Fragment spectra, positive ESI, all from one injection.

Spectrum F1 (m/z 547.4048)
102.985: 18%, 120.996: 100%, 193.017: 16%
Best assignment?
Tentative composition C30H59O6S+. Estimated probability 0.88. tR 17.2 min.
Peak formulas, by exact mass: 193.017 C6H9O5S+; 120.996 C3H5O3S+; 102.985 C3H3O2S+

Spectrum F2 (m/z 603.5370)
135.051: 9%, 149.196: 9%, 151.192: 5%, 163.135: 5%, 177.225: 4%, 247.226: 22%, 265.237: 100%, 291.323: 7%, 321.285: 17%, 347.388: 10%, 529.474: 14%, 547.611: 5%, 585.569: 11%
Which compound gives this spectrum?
Tentative composition C39H71O4+. Some main peaks are unassigned, so the spectrum may be mixed. tR 17.3 min.

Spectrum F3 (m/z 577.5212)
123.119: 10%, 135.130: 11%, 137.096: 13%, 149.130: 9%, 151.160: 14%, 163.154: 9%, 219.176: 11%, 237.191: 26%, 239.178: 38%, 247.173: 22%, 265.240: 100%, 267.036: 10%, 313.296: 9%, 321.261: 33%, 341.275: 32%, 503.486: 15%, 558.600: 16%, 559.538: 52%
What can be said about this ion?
Tentative composition C37H69O4+. Some main peaks are unassigned, so the spectrum may be mixed. tR 17.3 min.

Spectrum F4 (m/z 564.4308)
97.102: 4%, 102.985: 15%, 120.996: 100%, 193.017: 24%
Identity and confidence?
C30H62NO6S+; most likely C30H58O6S as [M+NH4]+. No structure assigned. Estimated probability 0.83. tR 17.3 min.
Ranked candidates for C30H58O6S [M+NH4]+: Propanoic acid, 3,3'-sulfonylbis-, didodecyl ester, CCCCCCCCCCCCOC(=O)CCS(=O)(=O)CCC(=O)OCCCCCCCCCCCC (0.46); something else (0.54)
Peak formulas, by exact mass: 193.017 C6H9O5S+; 120.996 C3H5O3S+; 102.985 C3H3O2S+; 97.102 C7H13+

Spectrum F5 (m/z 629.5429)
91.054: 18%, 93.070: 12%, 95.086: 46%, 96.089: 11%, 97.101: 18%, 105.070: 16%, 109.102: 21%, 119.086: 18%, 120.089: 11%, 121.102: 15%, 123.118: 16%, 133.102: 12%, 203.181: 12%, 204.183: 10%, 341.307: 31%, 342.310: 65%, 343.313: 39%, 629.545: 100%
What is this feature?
Fragments with one fitting formula: 133.102 C10H13+, 123.118 C9H15+, 121.102 C9H13+, 119.086 C9H11+, 109.102 C8H13+, 105.070 C8H9+, 97.101 C7H13+, 95.086 C7H11+, 93.070 C7H9+, 91.054 C7H7+. Possible markers: 91.054 (benzyl or tropylium). No confident formula. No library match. tR 17.4 min.

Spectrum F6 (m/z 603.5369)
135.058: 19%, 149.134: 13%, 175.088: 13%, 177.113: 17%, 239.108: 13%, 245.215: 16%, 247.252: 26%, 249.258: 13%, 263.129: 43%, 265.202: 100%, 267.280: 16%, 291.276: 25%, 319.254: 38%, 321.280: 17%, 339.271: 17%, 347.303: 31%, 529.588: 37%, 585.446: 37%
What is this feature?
Tentative composition C39H71O4+. Some main peaks are unassigned, so the spectrum may be mixed. tR 17.5 min.

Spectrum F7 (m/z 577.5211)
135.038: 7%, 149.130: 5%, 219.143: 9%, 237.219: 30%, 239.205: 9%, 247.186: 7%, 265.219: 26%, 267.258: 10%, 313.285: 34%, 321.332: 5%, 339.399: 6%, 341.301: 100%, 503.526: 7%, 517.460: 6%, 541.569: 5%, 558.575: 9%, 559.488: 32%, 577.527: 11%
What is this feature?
Tentative composition C37H69O4+. A better scan would help confirm this. Some main peaks are unassigned, so the spectrum may be mixed. tR 17.5 min.

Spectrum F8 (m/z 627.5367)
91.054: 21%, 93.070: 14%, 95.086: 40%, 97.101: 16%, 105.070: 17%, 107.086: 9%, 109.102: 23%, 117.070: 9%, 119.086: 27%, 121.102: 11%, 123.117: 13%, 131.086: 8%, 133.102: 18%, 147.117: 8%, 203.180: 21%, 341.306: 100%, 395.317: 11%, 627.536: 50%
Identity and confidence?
Tentative composition C41H71O4+. tR 17.5 min.
Peak formulas, by exact mass: 627.536 C41H71O4+ precursor; 395.317 C24H43O4+; 341.306 C21H41O3+; 203.180 C15H23+; 147.117 C11H15+; 133.102 C10H13+; 131.086 C10H11+; 123.117 C9H15+; 121.102 C9H13+; 119.086 C9H11+; 117.070 C9H9+; 109.102 C8H13+; 107.086 C8H11+; 105.070 C8H9+; 97.101 C7H13+; 95.086 C7H11+; 93.070 C7H9+; 91.054 C7H7+

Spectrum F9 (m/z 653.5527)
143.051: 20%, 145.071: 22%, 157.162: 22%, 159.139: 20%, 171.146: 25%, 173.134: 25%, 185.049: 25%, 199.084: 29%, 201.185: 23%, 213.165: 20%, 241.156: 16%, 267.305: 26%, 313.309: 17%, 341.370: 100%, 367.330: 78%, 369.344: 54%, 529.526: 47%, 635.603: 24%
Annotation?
The ion is C43H73O4+. A better scan would help confirm this. Some main peaks are unassigned, so the spectrum may be mixed. tR 17.6 min.

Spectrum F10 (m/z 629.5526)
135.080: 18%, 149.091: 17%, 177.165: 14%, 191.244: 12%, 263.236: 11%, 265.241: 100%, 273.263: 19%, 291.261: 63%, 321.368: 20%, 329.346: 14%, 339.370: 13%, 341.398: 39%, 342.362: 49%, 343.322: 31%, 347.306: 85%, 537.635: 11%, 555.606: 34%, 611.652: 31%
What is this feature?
Tentative composition C41H73O4+. Some main peaks are unassigned, so the spectrum may be mixed. tR 17.6 min.

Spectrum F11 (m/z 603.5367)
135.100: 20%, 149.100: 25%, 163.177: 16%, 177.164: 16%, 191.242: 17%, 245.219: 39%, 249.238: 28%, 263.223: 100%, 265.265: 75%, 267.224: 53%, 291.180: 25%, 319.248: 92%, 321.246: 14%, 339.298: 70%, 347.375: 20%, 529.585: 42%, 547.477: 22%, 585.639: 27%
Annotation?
C39H71O4+; most likely C39H72O5 as [M+H-H2O]+. No structure assigned. Some main peaks are unassigned, so the spectrum may be mixed. tR 17.6 min.

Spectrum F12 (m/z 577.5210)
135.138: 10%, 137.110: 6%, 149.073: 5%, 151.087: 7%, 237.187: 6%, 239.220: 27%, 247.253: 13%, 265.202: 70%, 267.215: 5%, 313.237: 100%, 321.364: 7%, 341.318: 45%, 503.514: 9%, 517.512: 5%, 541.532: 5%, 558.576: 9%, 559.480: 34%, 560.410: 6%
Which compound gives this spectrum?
The ion is C37H69O4+. A better scan would help confirm this. Some main peaks are unassigned, so the spectrum may be mixed. tR 17.6 min.

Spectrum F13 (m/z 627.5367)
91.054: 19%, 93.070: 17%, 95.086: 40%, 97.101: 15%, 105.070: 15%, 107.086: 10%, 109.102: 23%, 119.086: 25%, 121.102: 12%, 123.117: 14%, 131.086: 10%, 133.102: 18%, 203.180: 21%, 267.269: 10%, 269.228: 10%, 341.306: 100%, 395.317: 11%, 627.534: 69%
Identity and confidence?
Tentative composition C41H71O4+. tR 17.6 min.
Peak formulas, by exact mass: 627.534 C41H71O4+ precursor; 395.317 C24H43O4+; 341.306 C21H41O3+; 269.228 C20H29+; 267.269 C18H35O+; 203.180 C15H23+; 133.102 C10H13+; 131.086 C10H11+; 123.117 C9H15+; 121.102 C9H13+; 119.086 C9H11+; 109.102 C8H13+; 107.086 C8H11+; 105.070 C8H9+; 97.101 C7H13+; 95.086 C7H11+; 93.070 C7H9+; 91.054 C7H7+

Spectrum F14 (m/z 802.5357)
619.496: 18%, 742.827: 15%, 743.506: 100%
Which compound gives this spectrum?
C44H78NNaO8P+; most likely C44H78NO8P as [M+Na]+. No structure assigned. Likely class: Glycerophospholipids. A better scan would help confirm this. Estimated probability 0.91. tR 17.8 min.
Peak formulas, by exact mass: 743.506 C44H72O7P+ (H6NNaO lost)

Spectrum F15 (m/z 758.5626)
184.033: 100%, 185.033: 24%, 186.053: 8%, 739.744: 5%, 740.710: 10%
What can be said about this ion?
Tentative composition C42H79NO8P+. The selected precursor is its M+2 isotope peak. tR 17.8 min.

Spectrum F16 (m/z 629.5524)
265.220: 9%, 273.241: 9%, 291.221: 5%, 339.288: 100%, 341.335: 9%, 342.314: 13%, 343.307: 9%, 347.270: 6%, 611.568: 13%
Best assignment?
Tentative composition C41H73O4+. tR 17.9 min.

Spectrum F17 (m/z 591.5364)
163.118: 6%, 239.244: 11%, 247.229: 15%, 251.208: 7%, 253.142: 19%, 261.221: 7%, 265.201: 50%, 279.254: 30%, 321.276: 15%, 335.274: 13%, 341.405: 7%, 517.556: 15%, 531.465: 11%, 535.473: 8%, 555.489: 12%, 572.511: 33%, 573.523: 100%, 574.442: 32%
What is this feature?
Tentative composition C38H71O4+. tR 17.9 min.

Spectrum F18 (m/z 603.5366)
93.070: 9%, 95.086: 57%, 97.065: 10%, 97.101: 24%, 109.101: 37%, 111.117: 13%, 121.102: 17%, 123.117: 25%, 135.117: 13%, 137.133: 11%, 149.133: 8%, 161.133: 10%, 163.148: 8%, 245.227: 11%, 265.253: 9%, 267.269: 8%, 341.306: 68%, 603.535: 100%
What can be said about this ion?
C39H71O4+; most likely C39H72O5 as [M+H-H2O]+. No structure assigned. Likely class: Glycerolipids. Estimated probability 0.89. tR 17.9 min.
Peak formulas, by exact mass: 603.535 C39H71O4+ precursor; 341.306 C21H41O3+; 267.269 C18H35O+; 265.253 C18H33O+; 245.227 C18H29+; 163.148 C12H19+; 161.133 C12H17+; 149.133 C11H17+; 137.133 C10H17+; 135.117 C10H15+; 123.117 C9H15+; 121.102 C9H13+; 111.117 C8H15+; 109.101 C8H13+; 97.101 C7H13+; 97.065 C6H9O+; 95.086 C7H11+; 93.070 C7H9+

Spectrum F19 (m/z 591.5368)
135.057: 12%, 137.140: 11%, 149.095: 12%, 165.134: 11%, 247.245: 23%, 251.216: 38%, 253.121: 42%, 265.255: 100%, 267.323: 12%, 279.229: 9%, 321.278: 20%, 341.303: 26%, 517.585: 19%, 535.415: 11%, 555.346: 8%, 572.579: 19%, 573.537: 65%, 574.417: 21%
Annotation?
Tentative composition C38H71O4+. Some main peaks are unassigned, so the spectrum may be mixed. tR 18.0 min.

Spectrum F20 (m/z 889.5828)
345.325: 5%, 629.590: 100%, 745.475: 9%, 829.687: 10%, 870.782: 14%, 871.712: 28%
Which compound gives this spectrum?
Tentatively the lipid PI 38:3 (C47H85O13P, [M+H]+). A better scan would help confirm this. Estimated probability 0.69. tR 18.1 min.
Peak formulas, by exact mass: 629.590 C42H77O3+

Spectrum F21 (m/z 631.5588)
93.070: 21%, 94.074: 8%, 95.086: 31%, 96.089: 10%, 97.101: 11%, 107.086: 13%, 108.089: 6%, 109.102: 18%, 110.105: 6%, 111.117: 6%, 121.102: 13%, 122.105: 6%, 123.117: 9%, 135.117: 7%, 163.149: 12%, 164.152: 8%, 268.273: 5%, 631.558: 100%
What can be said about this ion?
Fragments with one fitting formula: 163.149 C12H19+, 135.117 C10H15+, 123.117 C9H15+, 121.102 C9H13+, 111.117 C8H15+, 109.102 C8H13+, 107.086 C8H11+, 97.101 C7H13+, 95.086 C7H11+, 93.070 C7H9+. No confident formula. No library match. tR 18.1 min.

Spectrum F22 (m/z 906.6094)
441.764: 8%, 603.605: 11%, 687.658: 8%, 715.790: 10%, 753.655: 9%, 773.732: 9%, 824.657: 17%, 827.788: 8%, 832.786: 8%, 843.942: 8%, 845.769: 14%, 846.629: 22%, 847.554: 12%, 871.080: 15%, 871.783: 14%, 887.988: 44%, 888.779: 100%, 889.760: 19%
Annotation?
Tentative composition C47H89NO13P+. A better scan would help confirm this. Some main peaks are unassigned, so the spectrum may be mixed. tR 18.2 min.

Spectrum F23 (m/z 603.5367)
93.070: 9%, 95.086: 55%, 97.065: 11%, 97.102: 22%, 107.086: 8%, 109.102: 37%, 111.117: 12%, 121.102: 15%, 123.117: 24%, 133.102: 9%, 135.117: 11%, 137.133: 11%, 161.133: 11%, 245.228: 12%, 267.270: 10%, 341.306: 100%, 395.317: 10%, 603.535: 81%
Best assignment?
Tentative composition C39H71O4+. tR 18.3 min.
Peak formulas, by exact mass: 603.535 C39H71O4+ precursor; 395.317 C24H43O4+; 341.306 C21H41O3+; 267.270 C18H35O+; 245.228 C18H29+; 161.133 C12H17+; 137.133 C10H17+; 135.117 C10H15+; 133.102 C10H13+; 123.117 C9H15+; 121.102 C9H13+; 111.117 C8H15+; 109.102 C8H13+; 107.086 C8H11+; 97.102 C7H13+; 97.065 C6H9O+; 95.086 C7H11+; 93.070 C7H9+

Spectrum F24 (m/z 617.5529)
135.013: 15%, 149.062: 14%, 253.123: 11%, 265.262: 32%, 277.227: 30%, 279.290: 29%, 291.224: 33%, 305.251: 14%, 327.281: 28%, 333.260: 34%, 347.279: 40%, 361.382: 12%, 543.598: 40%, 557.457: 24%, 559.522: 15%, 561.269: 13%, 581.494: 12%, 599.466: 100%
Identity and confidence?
The ion is C40H73O4+. A better scan would help confirm this. Some main peaks are unassigned, so the spectrum may be mixed. tR 18.4 min.

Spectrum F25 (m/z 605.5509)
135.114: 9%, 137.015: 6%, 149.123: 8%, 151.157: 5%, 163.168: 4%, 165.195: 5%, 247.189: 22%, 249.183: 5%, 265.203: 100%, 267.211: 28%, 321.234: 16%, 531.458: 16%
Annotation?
Tentative composition C39H73O4+. A better scan would help confirm this. Some main peaks are unassigned, so the spectrum may be mixed. tR 18.9 min.

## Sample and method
Organism or sample type: Homo sapiens
MS platform: LTQ Orbitrap Velos
Time: 24 h
Strain: HEK293T-ACE2
Material: cells
Treatment: SARS-CoV-2 infection (USA-WA1/2020)
Dataset: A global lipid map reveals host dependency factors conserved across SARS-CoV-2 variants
